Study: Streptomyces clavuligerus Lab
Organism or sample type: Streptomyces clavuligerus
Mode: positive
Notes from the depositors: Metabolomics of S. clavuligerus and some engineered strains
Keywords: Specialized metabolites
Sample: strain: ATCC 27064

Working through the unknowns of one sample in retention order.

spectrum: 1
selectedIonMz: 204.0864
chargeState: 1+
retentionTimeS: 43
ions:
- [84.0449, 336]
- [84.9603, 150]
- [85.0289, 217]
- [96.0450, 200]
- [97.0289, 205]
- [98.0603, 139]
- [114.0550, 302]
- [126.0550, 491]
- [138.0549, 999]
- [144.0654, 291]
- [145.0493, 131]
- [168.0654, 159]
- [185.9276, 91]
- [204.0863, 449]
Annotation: Likely N-acetylglucosamine, CC(=O)NC1C(O)OC(CO)C(O)C1O or a close isomer (C8H15NO6, [M+H-H2O]+). Class: Organooxygen compounds.
Peak formulas, by exact mass: 84.0449 C4H6NO+; 85.0289 C4H5O2+; 96.0450 C5H6NO+; 97.0289 C5H5O2+; 98.0603 C5H8NO+; 114.0550 C5H8NO2+ (loss of C3H6O3); 126.0550 C6H8NO2+ (loss of C2H6O3); 138.0549 C7H8NO2+ (loss of CH6O3); 144.0654 C6H10NO3+ (loss of C2H4O2); 145.0493 C6H9O4+ (loss of C2H5NO); 168.0654 C8H10NO3+ (loss of 2 H2O); 204.0863 C8H14NO5+ precursor
Chance of each structure: N-acetylglucosamine, CC(=O)NC1C(O)OC(CO)C(O)C1O as [M+H-H2O]+ 0.25; N-Acetyl-D-Mannosamine, CC(=O)NC(C=O)C(O)C(O)C(O)CO as [M+H-H2O]+ 0.08; CC1=NC2C(O1)OC(CO)C(O)C2O as [M+H]+ 0.05; CC(=O)NC1C(O)C(O)OC(CO)C1O as [M+H-H2O]+ 0.03; none of these 0.59

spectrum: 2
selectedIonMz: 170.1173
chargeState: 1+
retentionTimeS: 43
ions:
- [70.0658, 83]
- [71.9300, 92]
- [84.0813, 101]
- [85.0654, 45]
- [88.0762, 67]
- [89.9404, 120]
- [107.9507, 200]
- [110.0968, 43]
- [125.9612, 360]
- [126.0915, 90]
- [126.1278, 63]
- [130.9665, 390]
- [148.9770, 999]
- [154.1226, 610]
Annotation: C9H16NO2+; most likely C9H15NO2 as [M+H]+. No structure assigned. Some main peaks are unassigned, so the spectrum may be mixed.

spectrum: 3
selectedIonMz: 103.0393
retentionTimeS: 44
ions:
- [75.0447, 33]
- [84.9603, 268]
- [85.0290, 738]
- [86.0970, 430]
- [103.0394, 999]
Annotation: Losses from the precursor: H2O to 85.0290. Fragments with one fitting formula: 85.0290 C4H5O2+.

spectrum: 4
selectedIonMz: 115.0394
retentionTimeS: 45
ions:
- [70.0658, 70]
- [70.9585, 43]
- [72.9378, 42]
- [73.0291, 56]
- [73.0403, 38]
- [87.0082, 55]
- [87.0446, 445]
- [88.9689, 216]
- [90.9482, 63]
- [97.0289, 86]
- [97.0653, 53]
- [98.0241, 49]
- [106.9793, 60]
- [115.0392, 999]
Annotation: Losses from the precursor: H2O to 97.0289, CO to 87.0446, C2H4 to 87.0082, C2H2O to 73.0291. Fragments with one fitting formula: 97.0289 C5H5O2+, 87.0446 C4H7O2+, 87.0082 C3H3O3+.

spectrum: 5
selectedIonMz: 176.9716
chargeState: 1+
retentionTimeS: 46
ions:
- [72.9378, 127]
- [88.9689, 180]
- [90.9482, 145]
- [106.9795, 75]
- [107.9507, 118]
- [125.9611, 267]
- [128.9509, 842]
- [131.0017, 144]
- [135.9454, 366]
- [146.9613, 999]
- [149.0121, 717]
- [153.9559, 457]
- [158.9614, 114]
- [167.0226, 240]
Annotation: Probably not a sample metabolite as such: iron adduct ion, FeC4H6N2ONa+.

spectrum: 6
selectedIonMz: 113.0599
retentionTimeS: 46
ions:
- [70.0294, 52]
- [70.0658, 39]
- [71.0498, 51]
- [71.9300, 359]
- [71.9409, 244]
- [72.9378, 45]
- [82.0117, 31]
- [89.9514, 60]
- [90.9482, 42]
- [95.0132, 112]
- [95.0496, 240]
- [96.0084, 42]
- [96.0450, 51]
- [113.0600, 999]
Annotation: Losses from the precursor: H2O to 95.0496, C2H2O to 71.0498. Fragments with one fitting formula: 95.0496 C6H7O+.

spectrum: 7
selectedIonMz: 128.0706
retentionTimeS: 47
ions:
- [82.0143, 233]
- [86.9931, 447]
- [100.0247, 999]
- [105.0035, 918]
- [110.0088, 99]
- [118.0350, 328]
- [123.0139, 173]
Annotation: Ion formula probably C6H10NO2+. Some main peaks are unassigned, so the spectrum may be mixed.

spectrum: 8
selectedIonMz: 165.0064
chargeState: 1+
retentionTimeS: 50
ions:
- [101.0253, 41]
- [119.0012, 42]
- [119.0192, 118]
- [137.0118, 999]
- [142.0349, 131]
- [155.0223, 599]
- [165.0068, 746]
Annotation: Probably not a sample metabolite as such: calcium adduct ion, CaC3H9O5+.

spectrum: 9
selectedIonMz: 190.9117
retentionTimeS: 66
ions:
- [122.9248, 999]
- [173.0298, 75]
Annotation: Probably not a sample metabolite as such: salt cluster ion, C2H2O4NaK2+.

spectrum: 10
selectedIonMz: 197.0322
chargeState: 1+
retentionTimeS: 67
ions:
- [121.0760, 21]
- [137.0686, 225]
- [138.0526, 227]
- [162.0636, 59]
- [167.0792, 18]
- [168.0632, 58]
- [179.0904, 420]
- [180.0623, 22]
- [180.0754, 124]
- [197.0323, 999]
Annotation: Composition C6H10KN2O3+; not identified further. Another ion of the same compound would help confirm this.

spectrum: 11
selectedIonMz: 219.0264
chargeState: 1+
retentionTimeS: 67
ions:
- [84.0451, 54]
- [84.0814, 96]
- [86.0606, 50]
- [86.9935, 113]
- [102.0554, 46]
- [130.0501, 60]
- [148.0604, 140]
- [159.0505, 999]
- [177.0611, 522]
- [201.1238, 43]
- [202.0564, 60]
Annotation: Fragments with one fitting formula: 130.0501 C5H8NO3+.

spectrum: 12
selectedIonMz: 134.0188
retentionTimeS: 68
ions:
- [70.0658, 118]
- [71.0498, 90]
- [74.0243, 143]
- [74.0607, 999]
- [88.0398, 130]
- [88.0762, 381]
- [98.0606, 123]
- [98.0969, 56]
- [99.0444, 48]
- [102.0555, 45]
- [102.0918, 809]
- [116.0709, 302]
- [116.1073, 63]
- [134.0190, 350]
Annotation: No confident match or formula.

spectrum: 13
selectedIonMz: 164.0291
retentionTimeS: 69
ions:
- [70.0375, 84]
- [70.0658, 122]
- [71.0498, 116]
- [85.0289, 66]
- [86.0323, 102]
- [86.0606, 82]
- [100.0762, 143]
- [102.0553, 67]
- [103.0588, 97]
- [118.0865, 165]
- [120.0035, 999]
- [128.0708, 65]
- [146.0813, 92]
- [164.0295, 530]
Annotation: Not annotated.

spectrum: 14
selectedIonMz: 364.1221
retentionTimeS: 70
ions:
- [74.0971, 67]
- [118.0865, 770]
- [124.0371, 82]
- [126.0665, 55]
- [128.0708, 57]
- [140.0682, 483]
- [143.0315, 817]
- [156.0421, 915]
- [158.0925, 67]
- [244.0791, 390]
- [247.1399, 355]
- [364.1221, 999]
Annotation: Candidate ion formulas, none certain: C12H23NNaO10+ (score 0.08, explains 75%). Fragments with one fitting formula: 158.0925 C6H12N3O2+, 128.0708 C6H10NO2+, 126.0665 C5H8N3O+, 118.0865 C5H12NO2+.

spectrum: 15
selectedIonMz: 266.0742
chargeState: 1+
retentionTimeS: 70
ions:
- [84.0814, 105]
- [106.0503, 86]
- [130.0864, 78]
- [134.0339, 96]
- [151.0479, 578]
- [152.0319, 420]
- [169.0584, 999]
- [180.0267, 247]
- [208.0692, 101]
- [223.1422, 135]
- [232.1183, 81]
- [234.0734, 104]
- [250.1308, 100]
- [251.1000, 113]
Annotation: Fragments with one fitting formula: 130.0864 C6H12NO2+, 106.0503 C3H8NO3+, 84.0814 C5H10N+.

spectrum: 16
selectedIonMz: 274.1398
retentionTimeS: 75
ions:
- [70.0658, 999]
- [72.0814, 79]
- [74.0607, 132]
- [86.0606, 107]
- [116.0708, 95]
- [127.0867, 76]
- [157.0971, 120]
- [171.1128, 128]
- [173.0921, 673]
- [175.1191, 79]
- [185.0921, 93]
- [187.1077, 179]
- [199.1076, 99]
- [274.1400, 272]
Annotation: [M+H]+ of C11H19N3O5; a weak lead is Thr-Pro-Gly, CC(O)C(N)C(=O)N1CCCC1C(=O)NCC(=O)O or something close to it.
Peak formulas, by exact mass: 70.0658 C4H8N+; 72.0814 C4H10N+; 74.0607 C3H8NO+; 86.0606 C4H8NO+; 116.0708 C5H10NO2+; 127.0867 C6H11N2O+; 157.0971 C7H13N2O2+; 171.1128 C8H15N2O2+; 173.0921 C7H13N2O3+; 185.0921 C8H13N2O3+ (loss of C3H7NO2); 187.1077 C8H15N2O3+ (loss of C3H5NO2); 199.1076 C9H15N2O3+ (loss of C2H5NO2); 274.1400 C11H20N3O5+ precursor
Chance of each structure for C11H19N3O5 [M+H]+: Thr-Pro-Gly, CC(O)C(N)C(=O)N1CCCC1C(=O)NCC(=O)O 0.35; none of these 0.65

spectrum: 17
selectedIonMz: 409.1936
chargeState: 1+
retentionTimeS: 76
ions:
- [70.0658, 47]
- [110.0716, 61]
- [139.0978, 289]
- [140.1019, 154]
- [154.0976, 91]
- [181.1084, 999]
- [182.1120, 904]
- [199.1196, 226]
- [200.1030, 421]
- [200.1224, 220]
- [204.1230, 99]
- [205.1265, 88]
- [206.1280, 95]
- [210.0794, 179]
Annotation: Fragments with one fitting formula: 154.0976 C7H12N3O+, 139.0978 C6H11N4+, 110.0716 C5H8N3+.

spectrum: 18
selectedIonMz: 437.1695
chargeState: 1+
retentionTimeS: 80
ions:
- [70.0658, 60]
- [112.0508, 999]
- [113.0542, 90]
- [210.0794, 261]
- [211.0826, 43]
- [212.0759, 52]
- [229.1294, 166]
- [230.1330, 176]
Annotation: Candidate ion formulas, none certain: C16H29N4O8S+ (score 0.16, explains 83%). Fragments with one fitting formula: 112.0508 C4H6N3O+.

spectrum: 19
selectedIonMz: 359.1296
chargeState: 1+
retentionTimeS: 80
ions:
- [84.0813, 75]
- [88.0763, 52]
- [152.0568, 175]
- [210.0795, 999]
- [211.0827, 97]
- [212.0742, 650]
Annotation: Fragments with one fitting formula: 88.0763 C4H10NO+, 84.0813 C5H10N+.

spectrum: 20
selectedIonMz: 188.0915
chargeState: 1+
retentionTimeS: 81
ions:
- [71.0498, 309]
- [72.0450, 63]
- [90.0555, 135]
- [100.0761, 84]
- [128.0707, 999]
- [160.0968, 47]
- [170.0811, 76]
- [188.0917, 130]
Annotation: C8H14NO4+; most likely C8H13NO4 as [M+H]+. No structure assigned.
Peak formulas, by exact mass: 71.0498 C4H7O+; 72.0450 C3H6NO+; 90.0555 C3H8NO2+ (loss of C5H6O2); 100.0761 C5H10NO+ (loss of C3H4O3); 128.0707 C6H10NO2+ (loss of C2H4O2); 160.0968 C7H14NO3+ (loss of CO); 170.0811 C8H12NO3+ (loss of H2O); 188.0917 C8H14NO4+ precursor

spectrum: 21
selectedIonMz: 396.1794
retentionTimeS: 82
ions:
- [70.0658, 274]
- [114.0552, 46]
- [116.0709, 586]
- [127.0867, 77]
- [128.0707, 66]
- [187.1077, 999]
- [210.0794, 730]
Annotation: Candidate ion formulas, none certain: C15H30N3O7S+ (score 0.62, explains 87%). If C15H30N3O7S+: main product ions: 210.0794 C7H16NO4S+, 187.1077 C8H15N2O3+, 128.0707 C6H10NO2+, 127.0867 C6H11N2O+, 116.0709 C5H10NO2+, 114.0552 C5H8NO2+, 70.0658 C4H8N+.

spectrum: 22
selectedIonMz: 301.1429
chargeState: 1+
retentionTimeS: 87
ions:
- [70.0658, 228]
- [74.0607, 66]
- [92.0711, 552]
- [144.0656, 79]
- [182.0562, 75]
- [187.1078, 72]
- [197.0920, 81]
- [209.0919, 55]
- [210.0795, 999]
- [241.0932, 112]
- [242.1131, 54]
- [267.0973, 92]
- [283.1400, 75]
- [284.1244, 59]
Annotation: Losses from the precursor: C3H9NO2 to 210.0795. Fragments with one fitting formula: 92.0711 C3H10NO2+.

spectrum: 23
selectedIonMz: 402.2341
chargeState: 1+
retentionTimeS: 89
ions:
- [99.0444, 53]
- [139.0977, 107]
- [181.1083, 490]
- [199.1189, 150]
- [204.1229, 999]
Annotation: Candidate ion formulas, none certain: C17H32N5O6+ (score 0.40, explains 97%). Fragments with one fitting formula: 139.0977 C6H11N4+, 99.0444 C5H7O2+.

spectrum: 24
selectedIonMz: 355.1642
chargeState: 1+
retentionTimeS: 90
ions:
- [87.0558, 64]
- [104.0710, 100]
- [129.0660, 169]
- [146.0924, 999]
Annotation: Candidate ion formulas, none certain: C15H24ClN6O2+ (score 0.23, explains 96%). Fragments with one fitting formula: 146.0924 C5H12N3O2+, 129.0660 C5H9N2O2+, 104.0710 C4H10NO2+, 87.0558 C3H7N2O+.

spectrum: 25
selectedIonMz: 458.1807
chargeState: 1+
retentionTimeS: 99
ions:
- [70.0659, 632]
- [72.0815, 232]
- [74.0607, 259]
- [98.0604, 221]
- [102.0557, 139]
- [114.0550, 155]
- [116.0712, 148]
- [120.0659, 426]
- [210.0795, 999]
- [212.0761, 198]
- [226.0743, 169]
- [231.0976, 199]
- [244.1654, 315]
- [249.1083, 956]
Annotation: Fragments with one fitting formula: 120.0659 C4H10NO3+, 116.0712 C5H10NO2+, 114.0550 C5H8NO2+, 98.0604 C5H8NO+.

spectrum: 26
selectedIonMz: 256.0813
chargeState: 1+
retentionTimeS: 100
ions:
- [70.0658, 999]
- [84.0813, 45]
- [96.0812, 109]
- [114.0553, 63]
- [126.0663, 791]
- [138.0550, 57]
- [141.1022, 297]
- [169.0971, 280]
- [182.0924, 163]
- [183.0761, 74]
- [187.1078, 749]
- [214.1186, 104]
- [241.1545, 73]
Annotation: Fragments with one fitting formula: 138.0550 C7H8NO2+, 126.0663 C5H8N3O+, 114.0553 C5H8NO2+, 96.0812 C6H10N+.

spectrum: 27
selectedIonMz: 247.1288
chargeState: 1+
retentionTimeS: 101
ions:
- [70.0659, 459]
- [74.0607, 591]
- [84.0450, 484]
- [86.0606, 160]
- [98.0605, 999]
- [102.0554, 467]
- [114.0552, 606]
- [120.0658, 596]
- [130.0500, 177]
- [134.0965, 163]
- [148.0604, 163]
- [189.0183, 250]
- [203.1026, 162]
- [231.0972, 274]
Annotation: C10H19N2O5+; most likely C10H18N2O5 as [M+H]+. No structure assigned.
Peak formulas, by exact mass: 70.0659 C4H8N+; 74.0607 C3H8NO+; 84.0450 C4H6NO+; 86.0606 C4H8NO+; 98.0605 C5H8NO+; 102.0554 C4H8NO2+; 114.0552 C5H8NO2+; 120.0658 C4H10NO3+; 130.0500 C5H8NO3+; 134.0965 C9H12N+; 148.0604 C5H10NO4+ (loss of C5H9NO); 203.1026 C8H15N2O4+ (loss of C2H4O); 231.0972 C9H15N2O5+ (loss of CH4)

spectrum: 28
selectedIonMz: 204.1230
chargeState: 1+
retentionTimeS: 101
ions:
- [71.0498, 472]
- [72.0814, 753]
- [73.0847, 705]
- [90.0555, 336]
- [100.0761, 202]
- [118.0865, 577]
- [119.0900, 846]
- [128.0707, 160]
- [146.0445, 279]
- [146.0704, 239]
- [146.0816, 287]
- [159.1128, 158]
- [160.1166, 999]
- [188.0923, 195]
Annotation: Ion formula probably C9H18NO4+.
Peak formulas, by exact mass: 71.0498 C4H7O+; 72.0814 C4H10N+; 90.0555 C3H8NO2+; 100.0761 C5H10NO+; 118.0865 C5H12NO2+ (loss of C4H6O2); 128.0707 C6H10NO2+ (loss of C3H8O2); 146.0445 C5H8NO4+ (loss of C4H10); 146.0816 C6H12NO3+ (loss of C3H6O); 188.0923 C8H14NO4+ (loss of CH4)

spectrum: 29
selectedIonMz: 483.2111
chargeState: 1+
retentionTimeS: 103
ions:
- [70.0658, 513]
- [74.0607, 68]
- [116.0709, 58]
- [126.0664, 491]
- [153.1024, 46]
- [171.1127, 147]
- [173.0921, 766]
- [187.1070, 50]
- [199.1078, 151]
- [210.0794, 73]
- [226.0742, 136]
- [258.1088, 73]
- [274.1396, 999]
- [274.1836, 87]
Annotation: Fragments with one fitting formula: 173.0921 C7H13N2O3+, 171.1127 C8H15N2O2+, 126.0664 C5H8N3O+, 116.0709 C5H10NO2+.
